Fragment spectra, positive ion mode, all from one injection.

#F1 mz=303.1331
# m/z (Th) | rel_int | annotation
69.0703 | 60 | C5H9+
70.0655 | 273 | C4H8N+
72.0811 | 582 | C4H10N+
84.0445 | 83 | C4H6NO+
84.0810 | 444 | C5H10N+
86.0966 | 999 | C5H12N+
105.0700 | 217 | C8H9+
110.0714 | 77 | 
116.0707 | 196 | C5H10NO2+
118.0862 | 64 | C5H12NO2+
120.0806 | 94 | 
129.1022 | 248 | 
130.0866 | 96 | 
159.1128 | 209 | C7H15N2O2+
187.1077 | 177 | C8H15N2O3+
199.1807 | 114 | 
205.1186 | 223 | C8H17N2O4+ (C6H3Na lost)
225.1033 | 117 | C14H13N2O+ (H7NaO3 lost)
267.1121 | 82 | 
285.1230 | 891 | C14H18N2NaO3+ (H2O lost)
286.1261 | 170 | 
303.1338 | 506 | C14H20N2NaO4+ (precursor)
Annotation?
Best ion formula, uncertain: C14H20N2NaO4+. Another ion of the same compound would help confirm this. Estimated probability 0.63. RT 82 s.

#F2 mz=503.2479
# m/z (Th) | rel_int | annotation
70.0656 | 431 | C4H8N+
72.0811 | 337 | C4H10N+
74.0604 | 46 | C3H8NO+
84.0445 | 164 | C4H6NO+
84.0809 | 283 | C5H10N+
86.0966 | 999 | C5H12N+
87.0555 | 55 | C3H7N2O+
101.0710 | 61 | C4H9N2O+
102.0549 | 100 | C4H8NO2+
110.0714 | 122 | C5H8N3+
116.0709 | 132 | C5H10NO2+
129.0656 | 53 | C5H9N2O2+
129.1025 | 102 | 
143.1177 | 49 | C7H15N2O+
156.0770 | 63 | C6H10N3O2+
162.0926 | 44 | C10H12NO+
169.0609 | 109 | C7H9N2O3+
170.0451 | 45 | C7H8NO4+
187.0714 | 311 | C7H11N2O4+
204.0984 | 196 | C7H14N3O4+
244.0935 | 42 | C9H14N3O5+
286.1409 | 46 | C12H20N3O5+
Best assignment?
Ion C20H35N6O9+, likely [M+H]+ of C20H34N6O9; structure open. This scan alone may not settle the call. Estimated probability 0.87. RT 82 s.

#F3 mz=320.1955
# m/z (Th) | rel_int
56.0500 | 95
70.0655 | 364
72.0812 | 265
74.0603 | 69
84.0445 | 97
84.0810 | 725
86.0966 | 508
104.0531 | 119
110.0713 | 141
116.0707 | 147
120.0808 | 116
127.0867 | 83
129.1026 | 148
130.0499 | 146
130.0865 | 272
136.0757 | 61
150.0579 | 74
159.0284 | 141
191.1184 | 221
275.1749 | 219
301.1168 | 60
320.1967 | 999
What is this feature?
Neutral losses: CH3NO to 275.1749. By mass alone: 130.0499 C5H8NO3+, 116.0707 C5H10NO2+, 86.0966 C5H12N+, 84.0810 C5H10N+, 84.0445 C4H6NO+, 74.0603 C3H8NO+, 72.0812 C4H10N+, 70.0655 C4H8N+, 56.0500 C3H6N+. Possible markers: 86.0966 (leucine or isoleucine immonium), 84.0810 (lysine or pipecolate immonium), 70.0655 (proline immonium). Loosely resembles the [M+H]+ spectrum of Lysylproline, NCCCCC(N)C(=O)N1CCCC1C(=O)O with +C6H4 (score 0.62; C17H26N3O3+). RT 83 s.

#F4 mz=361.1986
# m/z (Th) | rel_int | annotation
70.0655 | 131 | C4H8N+
74.0604 | 263 | C3H8NO+
84.0809 | 194 | C5H10N+
86.0966 | 411 | C5H12N+
101.0711 | 98 | C4H9N2O+
116.0707 | 238 | C5H10NO2+
132.1019 | 110 | C6H14NO2+
140.0705 | 213 | C7H10NO2+
164.1073 | 321 | C10H14NO+
168.0655 | 138 | C8H10NO3+
182.1181 | 103 | C10H16NO2+
185.0924 | 93 | C8H13N2O3+
200.1282 | 999 | C10H18NO3+
201.1323 | 95 | 
203.1026 | 572 | C8H15N2O4+
218.1390 | 169 | C10H20NO4+
231.0977 | 484 | C9H15N2O5+
243.1346 | 92 | C11H19N2O4+
307.1649 | 704 | C16H23N2O4+ (3 H2O lost)
308.1676 | 150 | 
325.1760 | 444 | C16H25N2O5+ (2 H2O lost)
343.1875 | 180 | C16H27N2O6+ (H2O lost)
What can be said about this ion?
Ion C16H29N2O7+, likely [M+H]+ of C16H28N2O7; structure open. Class: Carboxylic acids and derivatives. Estimated probability 0.90. RT 83 s.

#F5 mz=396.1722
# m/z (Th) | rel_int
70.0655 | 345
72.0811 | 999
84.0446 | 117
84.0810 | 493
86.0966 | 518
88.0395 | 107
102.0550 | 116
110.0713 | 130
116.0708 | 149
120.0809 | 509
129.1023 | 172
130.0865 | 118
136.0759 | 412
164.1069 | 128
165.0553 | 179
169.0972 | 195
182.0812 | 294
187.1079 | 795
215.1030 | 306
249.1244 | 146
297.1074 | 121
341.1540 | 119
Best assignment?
By mass alone: 116.0708 C5H10NO2+, 102.0550 C4H8NO2+, 88.0395 C3H6NO2+, 86.0966 C5H12N+, 84.0810 C5H10N+, 84.0446 C4H6NO+, 72.0811 C4H10N+, 70.0655 C4H8N+. Possible markers: 86.0966 (leucine or isoleucine immonium), 84.0810 (lysine or pipecolate immonium), 70.0655 (proline immonium). RT 84 s.

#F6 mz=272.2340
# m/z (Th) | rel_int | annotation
55.0548 | 78 | C4H7+
70.0655 | 223 | C4H8N+
72.0811 | 669 | C4H10N+
84.0445 | 42 | C4H6NO+
84.0810 | 445 | C5H10N+
86.0966 | 370 | C5H12N+
100.0758 | 999 | C5H10NO+
101.0792 | 50 | 
116.0707 | 105 | C5H10NO2+
120.0808 | 42 | 
124.1120 | 59 | C8H14N+
129.1023 | 417 | 
130.0867 | 72 | 
132.1019 | 39 | 
142.1225 | 67 | C8H16NO+
143.1180 | 44 | C7H15N2O+
147.1128 | 45 | C6H15N2O2+
156.1387 | 151 | C9H18NO+
171.1496 | 49 | C9H19N2O+
213.1234 | 41 | 
255.2068 | 42 | C14H27N2O2+ (NH3 lost)
272.2332 | 909 | C14H30N3O2+ (precursor)
What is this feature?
Ion C14H30N3O2+, likely [M+H]+ of C14H29N3O2; structure open. Estimated probability 0.88. RT 84 s.

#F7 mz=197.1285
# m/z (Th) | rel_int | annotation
70.0655 | 130 | C4H8N+
72.0812 | 217 | C4H10N+
73.0288 | 133 | C3H5O2+
84.0810 | 670 | C5H10N+
86.0968 | 96 | C5H12N+
89.0421 | 243 | 
93.0701 | 260 | C7H9+
109.0650 | 103 | C7H9O+ (C3H8N2O lost)
120.0810 | 999 | 
129.1024 | 577 | 
134.0969 | 120 | C9H12N+ (CH5NO2 lost)
136.0396 | 172 | 
137.0599 | 195 | C8H9O2+ (C2H8N2 lost)
137.0712 | 173 | C7H9N2O+ (C3H8O lost)
150.0916 | 124 | C9H12NO+ (CH5NO lost)
151.0756 | 93 | C9H11O2+ (CH6N2 lost)
152.0708 | 146 | C8H10NO2+ (C2H7N lost)
154.0499 | 135 | 
167.0818 | 111 | C8H11N2O2+ (C2H6 lost)
174.9849 | 300 | 
180.0655 | 123 | 
197.1280 | 219 | C10H17N2O2+ (precursor)
What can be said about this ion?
Best ion formula, uncertain: C10H17N2O2+. May be an in-source fragment. Estimated probability 0.89. RT 85 s.

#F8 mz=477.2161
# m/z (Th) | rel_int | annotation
70.0656 | 573 | C4H8N+
72.0812 | 445 | C4H10N+
74.0605 | 535 | C3H8NO+
84.0446 | 400 | C4H6NO+
84.0811 | 840 | C5H10N+
86.0966 | 999 | C5H12N+
101.0710 | 121 | C4H9N2O+
102.0549 | 357 | C4H8NO2+
116.0705 | 380 | C5H10NO2+
129.1024 | 298 | 
130.0861 | 280 | 
132.1018 | 355 | C6H14NO2+
138.0548 | 351 | C7H8NO2+
140.0699 | 360 | C7H10NO2+
148.0608 | 277 | C5H10NO4+
159.0770 | 126 | C6H11N2O3+
199.0717 | 230 | C8H11N2O4+
201.1240 | 121 | C9H17N2O3+
203.1027 | 410 | C8H15N2O4+
231.0980 | 462 | C9H15N2O5+
243.1335 | 173 | C11H19N2O4+
247.1289 | 217 | C10H19N2O5+
Best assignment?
Best ion formula, uncertain: C19H33N4O10+. This scan alone may not settle the call. Estimated probability 0.69. RT 85 s.

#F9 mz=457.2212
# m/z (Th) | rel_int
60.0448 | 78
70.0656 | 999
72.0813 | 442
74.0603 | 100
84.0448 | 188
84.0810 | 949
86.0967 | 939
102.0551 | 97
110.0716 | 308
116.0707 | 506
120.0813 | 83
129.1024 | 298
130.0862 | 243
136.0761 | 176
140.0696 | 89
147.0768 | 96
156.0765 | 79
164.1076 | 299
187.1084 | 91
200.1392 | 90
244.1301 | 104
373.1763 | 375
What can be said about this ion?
By mass alone: 164.1076 C10H14NO+, 156.0765 C6H10N3O2+, 116.0707 C5H10NO2+, 102.0551 C4H8NO2+, 86.0967 C5H12N+, 84.0810 C5H10N+, 84.0448 C4H6NO+, 74.0603 C3H8NO+, 72.0813 C4H10N+, 70.0656 C4H8N+, 60.0448 C2H6NO+. Possible markers: 86.0967 (leucine or isoleucine immonium), 84.0810 (lysine or pipecolate immonium), 84.0448 (glutamate or glutamine fragment). RT 85 s.

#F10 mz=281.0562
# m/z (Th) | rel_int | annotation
60.0449 | 69 | C2H6NO+
69.0702 | 73 | C5H9+
70.0655 | 290 | C4H8N+
72.0811 | 457 | C4H10N+
82.0654 | 58 | C5H8N+
84.0446 | 91 | C4H6NO+
84.0810 | 569 | C5H10N+
86.0966 | 526 | C5H12N+
87.0443 | 76 | C4H7O2+
110.0714 | 98 | 
116.0710 | 134 | C5H10NO2+
120.0810 | 213 | 
129.1023 | 334 | 
130.0863 | 117 | 
132.1023 | 51 | 
136.0758 | 92 | C8H10NO+
147.0918 | 57 | C9H11N2+
147.1132 | 67 | 
195.1126 | 60 | 
221.1284 | 60 | 
235.1081 | 61 | 
281.0566 | 999 | C10H14N2NaO4S+ (precursor)
Identity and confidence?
Ion C10H14N2NaO4S+, likely [M+Na]+ of C10H14N2O4S; structure open. Another ion of the same compound would help confirm this. Estimated probability 0.87. RT 86 s.

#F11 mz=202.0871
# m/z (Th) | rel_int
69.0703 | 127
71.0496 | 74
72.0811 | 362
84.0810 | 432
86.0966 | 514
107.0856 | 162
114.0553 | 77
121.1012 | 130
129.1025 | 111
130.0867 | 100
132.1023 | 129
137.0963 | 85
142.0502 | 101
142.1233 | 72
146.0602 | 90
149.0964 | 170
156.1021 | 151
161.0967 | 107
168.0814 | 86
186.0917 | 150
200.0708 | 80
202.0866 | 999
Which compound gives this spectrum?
By mass alone: 107.0856 C8H11+, 69.0703 C5H9+. Ranked ion formulas (unconfirmed): C12H12NO2+ (score 0.29, explains 64%). RT 86 s.

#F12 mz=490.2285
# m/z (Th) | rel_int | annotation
70.0655 | 408 | C4H8N+
72.0811 | 430 | C4H10N+
74.0604 | 261 | C3H8NO+
84.0446 | 291 | C4H6NO+
84.0809 | 411 | C5H10N+
86.0966 | 606 | C5H12N+
97.0284 | 136 | C5H5O2+
101.0711 | 298 | C4H9N2O+
102.0552 | 117 | C4H8NO2+
110.0714 | 120 | C5H8N3+
116.0708 | 212 | C5H10NO2+
129.1024 | 200 | 
130.0864 | 150 | 
132.1020 | 122 | C6H14NO2+
203.1025 | 161 | C8H15N2O4+
231.0974 | 138 | C9H15N2O5+
242.1498 | 267 | C11H20N3O3+
243.1333 | 249 | 
244.0939 | 104 | 
308.1459 | 514 | 
326.1579 | 107 | 
490.2258 | 999 | C21H33N5NaO7+ (precursor)
Which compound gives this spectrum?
Best ion formula, uncertain: C21H33N5NaO7+. Another ion of the same compound would help confirm this. Estimated probability 0.62. RT 86 s.

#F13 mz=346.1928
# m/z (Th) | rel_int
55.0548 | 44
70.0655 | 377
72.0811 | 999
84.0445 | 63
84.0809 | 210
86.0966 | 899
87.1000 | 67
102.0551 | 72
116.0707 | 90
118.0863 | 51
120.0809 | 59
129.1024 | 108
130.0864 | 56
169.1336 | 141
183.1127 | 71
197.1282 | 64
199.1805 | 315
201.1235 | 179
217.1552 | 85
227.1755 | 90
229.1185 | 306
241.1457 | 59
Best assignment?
By mass alone: 118.0863 C5H12NO2+, 116.0707 C5H10NO2+, 102.0551 C4H8NO2+, 86.0966 C5H12N+, 84.0809 C5H10N+, 84.0445 C4H6NO+, 72.0811 C4H10N+, 70.0655 C4H8N+. Possible markers: 86.0966 (leucine or isoleucine immonium), 84.0809 (lysine or pipecolate immonium), 70.0655 (proline immonium). Ranked ion formulas (unconfirmed): C19H25FN3O2+ (score 0.12, explains 81%). RT 87 s.

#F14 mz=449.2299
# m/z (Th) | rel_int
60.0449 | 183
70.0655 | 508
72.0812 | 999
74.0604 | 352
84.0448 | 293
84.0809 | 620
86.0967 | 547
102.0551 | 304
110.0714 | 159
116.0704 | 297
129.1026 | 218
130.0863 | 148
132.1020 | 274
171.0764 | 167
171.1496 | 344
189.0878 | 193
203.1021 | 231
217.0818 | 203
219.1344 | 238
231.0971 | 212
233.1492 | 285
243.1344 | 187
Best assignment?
By mass alone: 171.0764 C7H11N2O3+, 116.0704 C5H10NO2+, 102.0551 C4H8NO2+, 86.0967 C5H12N+, 84.0809 C5H10N+, 84.0448 C4H6NO+, 74.0604 C3H8NO+, 72.0812 C4H10N+, 70.0655 C4H8N+, 60.0449 C2H6NO+. Possible markers: 86.0967 (leucine or isoleucine immonium), 84.0809 (lysine or pipecolate immonium), 84.0448 (glutamate or glutamine fragment). Ranked ion formulas (unconfirmed): C23H33N2O7+ (score 0.11, explains 100%). RT 87 s.

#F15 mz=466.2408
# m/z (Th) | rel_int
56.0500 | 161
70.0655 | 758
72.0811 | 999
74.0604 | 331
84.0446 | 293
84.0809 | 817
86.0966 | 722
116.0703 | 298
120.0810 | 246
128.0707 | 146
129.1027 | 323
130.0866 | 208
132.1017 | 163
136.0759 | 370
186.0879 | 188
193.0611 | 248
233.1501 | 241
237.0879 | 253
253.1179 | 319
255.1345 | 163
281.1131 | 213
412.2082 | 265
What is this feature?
Neutral losses: 3 H2O to 412.2082. By mass alone: 116.0703 C5H10NO2+, 86.0966 C5H12N+, 84.0809 C5H10N+, 84.0446 C4H6NO+, 74.0604 C3H8NO+, 72.0811 C4H10N+, 70.0655 C4H8N+, 56.0500 C3H6N+. Possible markers: 86.0966 (leucine or isoleucine immonium), 84.0809 (lysine or pipecolate immonium), 84.0446 (glutamate or glutamine fragment). RT 87 s.

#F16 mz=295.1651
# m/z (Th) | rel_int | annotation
70.0655 | 86 | C4H8N+
72.0811 | 69 | C4H10N+
84.0810 | 128 | C5H10N+
86.0966 | 999 | C5H12N+
87.0998 | 58 | 
100.0758 | 86 | C5H10NO+
101.0711 | 93 | C4H9N2O+
116.0705 | 30 | 
120.0809 | 384 | 
121.0842 | 45 | 
129.0659 | 71 | C5H9N2O2+
129.1023 | 60 | 
136.0758 | 150 | C8H10NO+
165.0547 | 46 | C9H9O3+
166.0865 | 328 | C9H12NO2+
167.0901 | 42 | 
175.1187 | 23 | 
177.1024 | 73 | C10H13N2O+
182.0814 | 105 | C9H12NO3+
223.1082 | 109 | C11H15N2O3+ (C4H8O lost)
250.1049 | 68 | 
295.1653 | 66 | C15H23N2O4+ (precursor)
Annotation?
Likely H-Tyr-Leu-OH, CC(C)CC(NC(=O)C(N)Cc1ccc(O)cc1)C(=O)O or a close isomer (C15H22N2O4, [M+H]+). Estimated probability 0.74. RT 88 s.

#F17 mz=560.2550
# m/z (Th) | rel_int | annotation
70.0655 | 953 | C4H8N+
72.0811 | 351 | C4H10N+
74.0604 | 224 | C3H8NO+
84.0445 | 235 | C4H6NO+
84.0809 | 409 | C5H10N+
85.0287 | 52 | C4H5O2+
86.0967 | 498 | C5H12N+
101.0710 | 61 | C4H9N2O+
102.0550 | 85 | C4H8NO2+
110.0716 | 56 | C5H8N3+
116.0707 | 82 | C5H10NO2+
129.1025 | 232 | 
130.0862 | 67 | 
159.0768 | 47 | C6H11N2O3+
169.1334 | 44 | C9H17N2O+
173.0925 | 53 | C7H13N2O3+
186.0874 | 51 | C7H12N3O3+
199.1071 | 52 | C9H15N2O3+
215.1395 | 999 | C10H19N2O3+
216.1432 | 60 | 
227.0660 | 51 | C9H11N2O5+
298.1736 | 50 | C9H24N5O6+
Annotation?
Best ion formula, uncertain: C23H38N5O11+. Estimated probability 0.68. RT 88 s.

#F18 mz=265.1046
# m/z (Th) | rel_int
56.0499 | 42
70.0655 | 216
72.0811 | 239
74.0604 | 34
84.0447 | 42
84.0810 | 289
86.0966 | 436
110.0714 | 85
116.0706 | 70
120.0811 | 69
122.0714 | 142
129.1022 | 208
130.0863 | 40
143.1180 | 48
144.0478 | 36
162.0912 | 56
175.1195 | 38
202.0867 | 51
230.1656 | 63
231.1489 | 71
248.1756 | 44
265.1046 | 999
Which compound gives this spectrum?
By mass alone: 116.0706 C5H10NO2+, 86.0966 C5H12N+, 84.0810 C5H10N+, 84.0447 C4H6NO+, 74.0604 C3H8NO+, 72.0811 C4H10N+, 70.0655 C4H8N+, 56.0499 C3H6N+. Possible markers: 86.0966 (leucine or isoleucine immonium), 84.0810 (lysine or pipecolate immonium), 70.0655 (proline immonium). RT 88 s.

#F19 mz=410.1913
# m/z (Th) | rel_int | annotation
70.0655 | 100 | C4H8N+
72.0811 | 999 | C4H10N+
84.0446 | 108 | C4H6NO+
84.0809 | 206 | C5H10N+
86.0966 | 161 | C5H12N+
102.0550 | 226 | C4H8NO2+
104.0530 | 50 | 
116.0708 | 53 | C5H10NO2+
120.0808 | 93 | 
129.1022 | 65 | 
130.0862 | 46 | 
136.0760 | 142 | C8H10NO+
165.0547 | 70 | C9H9O3+
166.0862 | 52 | C9H12NO2+
182.0813 | 148 | C9H12NO3+
183.1134 | 56 | C9H15N2O2+
201.1235 | 587 | C9H17N2O3+
202.1275 | 52 | 
229.1185 | 385 | C10H17N2O4+
247.1078 | 94 | C13H15N2O3+
293.1129 | 143 | C14H17N2O5+
393.2382 | 42 | 
Identity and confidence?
[M+H]+ of C19H27N3O7; a weak lead is Glu-Val-Tyr, CC(C)C(NC(=O)C(N)CCC(=O)O)C(=O)NC(Cc1ccc(O)cc1)C(=O)O or something close to it. Estimated probability 0.52. RT 88 s.
Structure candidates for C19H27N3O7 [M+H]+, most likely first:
  Val-Glu-Tyr, CC(C)C(N)C(=O)NC(CCC(=O)O)C(=O)NC(Cc1ccc(O)cc1)C(=O)O, p=0.15
  Glu-Val-Tyr, CC(C)C(NC(=O)C(N)CCC(=O)O)C(=O)NC(Cc1ccc(O)cc1)C(=O)O, p=0.09
  other, p=0.76

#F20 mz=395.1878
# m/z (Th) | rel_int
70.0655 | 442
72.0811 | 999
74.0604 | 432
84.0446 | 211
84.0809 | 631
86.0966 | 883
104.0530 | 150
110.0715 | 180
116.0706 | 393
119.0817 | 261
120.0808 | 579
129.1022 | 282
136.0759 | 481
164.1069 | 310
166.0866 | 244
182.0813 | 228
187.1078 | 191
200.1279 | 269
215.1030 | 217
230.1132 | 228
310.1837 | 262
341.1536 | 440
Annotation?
By mass alone: 119.0817 C4H11N2O2+, 116.0706 C5H10NO2+, 86.0966 C5H12N+, 84.0809 C5H10N+, 84.0446 C4H6NO+, 74.0604 C3H8NO+, 72.0811 C4H10N+, 70.0655 C4H8N+. Possible markers: 86.0966 (leucine or isoleucine immonium), 84.0809 (lysine or pipecolate immonium), 84.0446 (glutamate or glutamine fragment). Ranked ion formulas (unconfirmed): C13H27N6O8+ (score 0.19, explains 100%). RT 88 s.

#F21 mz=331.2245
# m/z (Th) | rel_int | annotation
70.0655 | 446 | C4H8N+
72.0812 | 157 | C4H10N+
74.0603 | 78 | C3H8NO+
84.0445 | 81 | C4H6NO+
84.0810 | 999 | C5H10N+
85.0842 | 51 | 
86.0966 | 412 | C5H12N+
110.0715 | 53 | 
116.0707 | 191 | C5H10NO2+
120.0809 | 73 | 
129.1023 | 163 | 
130.0863 | 774 | 
131.0900 | 54 | 
136.0754 | 48 | C8H10NO+
149.0598 | 423 | C9H9O2+
171.1130 | 78 | C8H15N2O2+
184.1339 | 43 | C10H18NO2+
187.1441 | 115 | C9H19N2O2+
199.1076 | 43 | C9H15N2O3+
229.1546 | 161 | C11H21N2O3+
268.1904 | 208 | C15H26NO3+ (CH5NO2 lost)
331.2230 | 552 | C16H31N2O5+ (precursor)
Annotation?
Ion C16H31N2O5+, likely [M+H]+ of C16H30N2O5; structure open. Estimated probability 0.74. RT 89 s.

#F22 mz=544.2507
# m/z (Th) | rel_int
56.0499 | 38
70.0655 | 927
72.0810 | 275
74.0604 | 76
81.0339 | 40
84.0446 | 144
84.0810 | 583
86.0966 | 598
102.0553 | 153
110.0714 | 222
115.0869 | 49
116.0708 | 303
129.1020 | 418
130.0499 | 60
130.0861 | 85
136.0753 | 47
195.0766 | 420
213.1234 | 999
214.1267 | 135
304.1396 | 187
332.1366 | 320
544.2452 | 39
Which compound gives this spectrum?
By mass alone: 130.0499 C5H8NO3+, 116.0708 C5H10NO2+, 102.0553 C4H8NO2+, 86.0966 C5H12N+, 84.0810 C5H10N+, 84.0446 C4H6NO+, 74.0604 C3H8NO+, 72.0810 C4H10N+, 70.0655 C4H8N+. Possible markers: 86.0966 (leucine or isoleucine immonium), 84.0810 (lysine or pipecolate immonium), 70.0655 (proline immonium). RT 89 s.

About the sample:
Sample origin: Mus musculus
MS platform: Q Exactive
Strain: C57BL/6N
Material: feces
Method: C18 UHPLC, Q Exactive, positive mode
Title: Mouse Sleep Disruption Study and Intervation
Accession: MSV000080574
